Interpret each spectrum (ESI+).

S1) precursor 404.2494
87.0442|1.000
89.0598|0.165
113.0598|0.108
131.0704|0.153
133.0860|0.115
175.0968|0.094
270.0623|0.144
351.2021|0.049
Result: Best ion formula, uncertain: C16H38NO10+. Another ion of the same compound would help confirm this. (p = 0.75). Retention time: 200 s.
Assigned peaks: 87.0442 C4H7O2+ | 89.0598 C4H9O2+ | 113.0598 C6H9O2+ | 131.0704 C6H11O3+ | 175.0968 C8H15O4+ | 351.2021 C16H31O8+ (loss of 2 H2O + NH3)

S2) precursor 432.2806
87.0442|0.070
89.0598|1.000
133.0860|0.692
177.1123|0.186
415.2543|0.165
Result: Likely Nonaethylene glycol, OCCOCCOCCOCCOCCOCCOCCOCCOCCO (C18H38O10, [M+NH4]+). Class: Organooxygen compounds. (p = 0.72). Retention time: 202 s.
Possible structures for C18H38O10 [M+NH4]+ (probability): Nonaethylene glycol, OCCOCCOCCOCCOCCOCCOCCOCCOCCO (72%) | other (28%)
Assigned peaks: 87.0442 C4H7O2+ | 89.0598 C4H9O2+ (*CCOCCO) | 177.1123 C8H17O4+ (*CCOCCOCCOCCO) | 415.2543 C18H39O10+ (loss of NH3)

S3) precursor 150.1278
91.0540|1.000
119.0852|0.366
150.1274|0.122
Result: Ion formula C10H16N+; adduct and structure open. (p = 1.00). Retention time: 198 s.
Assigned peaks: 91.0540 C7H7+ (loss of C3H9N) | 119.0852 C9H11+ (loss of CH5N) | 150.1274 precursor

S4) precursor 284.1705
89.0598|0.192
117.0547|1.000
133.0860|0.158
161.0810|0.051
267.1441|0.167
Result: Tentatively COC(=O)COCCOCCOCCOCCO (C11H22O7, [M+NH4]+). (p = 0.69). Retention time: 194 s.
Possible structures for C11H22O7 [M+NH4]+ (probability): COC(=O)COCCOCCOCCOCCO (69%) | other (31%)
Assigned peaks: 89.0598 C4H9O2+ | 117.0547 C5H9O3+ | 267.1441 C11H23O7+ (loss of NH3)

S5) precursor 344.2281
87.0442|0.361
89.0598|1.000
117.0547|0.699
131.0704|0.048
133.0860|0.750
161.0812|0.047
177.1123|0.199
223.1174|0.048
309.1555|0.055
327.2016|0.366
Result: Tentatively heptaethylene glycol, OCCOCCOCCOCCOCCOCCOCCO (C14H30O8, [M+NH4]+). Class: Organooxygen compounds. (p = 0.54). Retention time: 204 s.
Possible structures for C14H30O8 [M+NH4]+ (probability): heptaethylene glycol, OCCOCCOCCOCCOCCOCCOCCO (54%) | other (46%)
Assigned peaks: 87.0442 C4H7O2+ | 89.0598 C4H9O2+ | 117.0547 C5H9O3+ | 131.0704 C6H11O3+ | 161.0812 C7H13O4+ | 177.1123 C8H17O4+ | 327.2016 C14H31O8+ (loss of NH3)

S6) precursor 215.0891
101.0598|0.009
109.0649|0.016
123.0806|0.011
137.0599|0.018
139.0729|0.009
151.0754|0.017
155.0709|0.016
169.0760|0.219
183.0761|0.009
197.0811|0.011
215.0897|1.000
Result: Ion formula C8H16NaO5+; adduct and structure open. Another ion of the same compound would help confirm this. Retention time: 198 s.

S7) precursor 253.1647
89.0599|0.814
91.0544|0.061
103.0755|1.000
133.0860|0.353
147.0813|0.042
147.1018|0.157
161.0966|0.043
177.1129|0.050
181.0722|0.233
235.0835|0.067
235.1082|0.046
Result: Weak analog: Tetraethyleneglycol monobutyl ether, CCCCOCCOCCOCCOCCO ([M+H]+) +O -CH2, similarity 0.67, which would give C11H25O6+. Tentative formulas, best first: C11H25O6+ (67% of fragment height). If right, neutral C11H24O6, [M+H]+. Assuming C11H25O6+: fragment formulas: 177.1129 C8H17O4+, 147.1018 C7H15O3+, 103.0755 C5H11O2+, 91.0544 C7H7+, 89.0599 C4H9O2+. Retention time: 193 s.

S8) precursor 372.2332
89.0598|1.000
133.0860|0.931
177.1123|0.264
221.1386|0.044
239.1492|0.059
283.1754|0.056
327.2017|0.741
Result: By mass alone: 89.0598 C4H9O2+. Possible markers: 89.0598 (polyethylene glycol unit). Retention time: 192 s.

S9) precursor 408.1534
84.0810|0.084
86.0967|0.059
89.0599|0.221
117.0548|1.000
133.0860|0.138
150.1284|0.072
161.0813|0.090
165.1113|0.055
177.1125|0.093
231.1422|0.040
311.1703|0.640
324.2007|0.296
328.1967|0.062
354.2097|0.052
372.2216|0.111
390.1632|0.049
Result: Likely formula C13H26O11S ([M+NH4]+, ion C13H30NO11S+). (p = 0.84). Retention time: 198 s.
Possible structures for C13H26O11S [M+NH4]+ (probability): COC(=O)COCCOCCOCCOCCOCCOS(=O)(=O)O (in silico) (19%) | other (81%)
Assigned peaks: 89.0599 C4H9O2+ | 117.0548 C5H9O3+ | 150.1284 C10H16N+ | 161.0813 C7H13O4+ | 177.1125 C8H17O4+ | 231.1422 C12H23O2S+ | 311.1703 C13H27O8+ (loss of H3NO3S) | 328.1967 C13H30NO8+ (loss of SO3)

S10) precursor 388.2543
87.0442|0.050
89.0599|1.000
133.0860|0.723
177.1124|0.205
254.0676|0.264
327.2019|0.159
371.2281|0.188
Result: Likely Octaethylene glycol, OCCOCCOCCOCCOCCOCCOCCOCCO (C16H34O9, [M+NH4]+). (p = 0.74). Retention time: 194 s.
Possible structures for C16H34O9 [M+NH4]+ (probability): Octaethylene glycol, OCCOCCOCCOCCOCCOCCOCCOCCO (74%) | other (26%)
Assigned peaks: 87.0442 C4H7O2+ | 89.0599 C4H9O2+ (*CCOCCO) | 177.1124 C8H17O4+ (*CCOCCOCCOCCO) | 327.2019 C14H31O8+ (*OCCOCCOCCOCCOCCOCCOCCO) | 371.2281 C16H35O9+ (loss of NH3)

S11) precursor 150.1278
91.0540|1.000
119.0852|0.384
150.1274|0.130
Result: Ion formula C10H16N+; adduct and structure open. (p = 1.00). Retention time: 204 s.
Assigned peaks: 91.0540 C7H7+ (loss of C3H9N) | 119.0852 C9H11+ (loss of CH5N) | 150.1274 precursor

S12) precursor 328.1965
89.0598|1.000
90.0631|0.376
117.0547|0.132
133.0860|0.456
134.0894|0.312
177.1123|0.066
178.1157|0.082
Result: Best ion formula, uncertain: C13H30NO8+. Another ion of the same compound would help confirm this. (p = 0.82). Retention time: 197 s.
Assigned peaks: 89.0598 C4H9O2+ | 117.0547 C5H9O3+ | 177.1123 C8H17O4+

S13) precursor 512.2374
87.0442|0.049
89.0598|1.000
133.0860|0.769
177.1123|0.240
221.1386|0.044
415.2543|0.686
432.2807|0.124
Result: Likely O=S(=O)(O)OCCOCCOCCOCCOCCOCCOCCOCCOCCO (C18H38O13S, [M+NH4]+). Class: Organic sulfuric acids and derivatives. (p = 0.72). Retention time: 202 s.
Possible structures for C18H38O13S [M+NH4]+ (probability): O=S(=O)(O)OCCOCCOCCOCCOCCOCCOCCOCCOCCO (72%) | other (28%)
Assigned peaks: 87.0442 C4H7O2+ | 89.0598 C4H9O2+ (*CCOCCO) | 177.1123 C8H17O4+ (*CCOCCOCCOCCO) | 221.1386 C10H21O5+ (*CCOCCOCCOCCOCCO) | 415.2543 C18H39O10+ (*OCCOCCOCCOCCOCCOCCOCCOCCOCCO)

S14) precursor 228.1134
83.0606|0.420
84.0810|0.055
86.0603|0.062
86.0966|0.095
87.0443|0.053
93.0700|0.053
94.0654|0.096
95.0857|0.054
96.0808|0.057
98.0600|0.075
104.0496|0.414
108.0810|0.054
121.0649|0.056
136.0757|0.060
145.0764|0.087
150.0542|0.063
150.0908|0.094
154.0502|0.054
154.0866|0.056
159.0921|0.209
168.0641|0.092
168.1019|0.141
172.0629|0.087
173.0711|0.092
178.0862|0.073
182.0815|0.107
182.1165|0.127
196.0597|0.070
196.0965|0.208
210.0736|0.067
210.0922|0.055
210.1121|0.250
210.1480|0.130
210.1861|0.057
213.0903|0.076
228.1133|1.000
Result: Best ion formula, uncertain: C13H14N3O+. (p = 0.89). Retention time: 200 s.
Possible structures for C13H15N3O2 [M+H-H2O]+ (probability): 4-Acetamidoantipyrine, CC(=O)Nc1c(C)n(C)n(-c2ccccc2)c1=O (30%) | other (70%)
Assigned peaks: 83.0606 C4H7N2+ | 84.0810 C5H10N+ | 86.0603 C4H8NO+ | 93.0700 C7H9+ | 94.0654 C6H8N+ | 95.0857 C7H11+ | 96.0808 C6H10N+ | 98.0600 C5H8NO+ | 104.0496 C7H6N+ | 108.0810 C7H10N+ | 121.0649 C8H9O+ | 136.0757 C8H10NO+ (loss of C5H4N2) | 145.0764 C9H9N2+ (loss of C4H5NO) | 150.0908 C9H12NO+ (loss of C4H2N2) | 159.0921 C10H11N2+ (loss of C3H3NO) | 172.0629 C10H8N2O+• | 173.0711 C10H9N2O+ (loss of C3H5N) | 213.0903 C12H11N3O+• | 228.1133 precursor

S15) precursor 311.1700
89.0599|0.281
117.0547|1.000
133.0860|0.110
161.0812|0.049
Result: Tentatively COC(=O)COCCOCCOCCOCCOCCO (C13H26O8, [M+H]+). (p = 0.64). Retention time: 195 s.
Possible structures for C13H26O8 [M+H]+ (probability): COC(=O)COCCOCCOCCOCCOCCO (64%) | other (36%)
Assigned peaks: 89.0599 C4H9O2+ | 117.0547 C5H9O3+ | 161.0812 C7H13O4+

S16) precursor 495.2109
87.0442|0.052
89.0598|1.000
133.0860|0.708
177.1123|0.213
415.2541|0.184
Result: Tentatively O=S(=O)(O)OCCOCCOCCOCCOCCOCCOCCOCCOCCO (C18H38O13S, [M+H]+). Class: Organic sulfuric acids and derivatives. (p = 0.52). Retention time: 205 s.
Possible structures for C18H38O13S [M+H]+ (probability): O=S(=O)(O)OCCOCCOCCOCCOCCOCCOCCOCCOCCO (52%) | other (48%)
Assigned peaks: 87.0442 C4H7O2+ | 89.0598 C4H9O2+ | 177.1123 C8H17O4+ | 415.2541 C18H39O10+ (loss of SO3)

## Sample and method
Source given for the study: environmental samples
Mass spectrometer: Q Exactive
Study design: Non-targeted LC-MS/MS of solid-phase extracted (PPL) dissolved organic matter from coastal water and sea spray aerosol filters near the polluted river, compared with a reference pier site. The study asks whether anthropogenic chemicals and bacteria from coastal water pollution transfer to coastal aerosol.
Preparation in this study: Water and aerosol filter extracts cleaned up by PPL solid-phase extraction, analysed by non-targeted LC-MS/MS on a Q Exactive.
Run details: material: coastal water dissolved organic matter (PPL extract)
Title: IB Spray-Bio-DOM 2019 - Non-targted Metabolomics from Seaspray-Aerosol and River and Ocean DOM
Tags: Sea Spray, Aerosol, DOM, Xenobiotics, Non-Targetd Metabolomics
